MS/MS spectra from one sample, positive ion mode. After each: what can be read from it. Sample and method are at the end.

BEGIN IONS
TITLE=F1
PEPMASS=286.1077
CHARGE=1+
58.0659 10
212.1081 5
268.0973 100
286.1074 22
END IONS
Likely Coumarin 343, O=C(O)c1cc2cc3c4c(c2oc1=O)CCCN4CCC3 (C16H15NO4, [M+H]+). Confidence 0.81. Retention 658 s.
Peak formulas, by exact mass: 58.0659 C3H8N+; 212.1081 C14H14NO+ loss of C2H2O3; 268.0973 C16H14NO3+ loss of H2O; 286.1074 precursor
Possible structures for C16H15NO4 [M+H]+ (probability): Coumarin 343, O=C(O)c1cc2cc3c4c(c2oc1=O)CCCN4CCC3, p=81%; none of these, p=19%

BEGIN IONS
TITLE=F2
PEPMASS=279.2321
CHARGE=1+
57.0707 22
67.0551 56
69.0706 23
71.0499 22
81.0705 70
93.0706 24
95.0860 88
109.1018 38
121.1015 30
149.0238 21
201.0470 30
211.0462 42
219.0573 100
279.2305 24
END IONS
Composition C18H31O2+; not identified further. Confidence 1.00. Retention 661 s.
Peak formulas, by exact mass: 57.0707 C4H9+; 67.0551 C5H7+; 69.0706 C5H9+; 71.0499 C4H7O+; 81.0705 C6H9+; 93.0706 C7H9+; 95.0860 C7H11+; 109.1018 C8H13+; 121.1015 C9H13+; 279.2305 precursor

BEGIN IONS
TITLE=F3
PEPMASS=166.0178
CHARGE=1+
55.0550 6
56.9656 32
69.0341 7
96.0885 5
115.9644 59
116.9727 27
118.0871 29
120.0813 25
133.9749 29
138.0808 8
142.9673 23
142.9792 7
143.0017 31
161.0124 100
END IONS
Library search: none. Formula: undetermined. Low-mass fragments fit 69.0341 C4H5O+. Retention 675 s.

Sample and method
Mass spectrometer: Q Exactive HF
Sample metadata: method: native setup; run type: pooled QC
Project: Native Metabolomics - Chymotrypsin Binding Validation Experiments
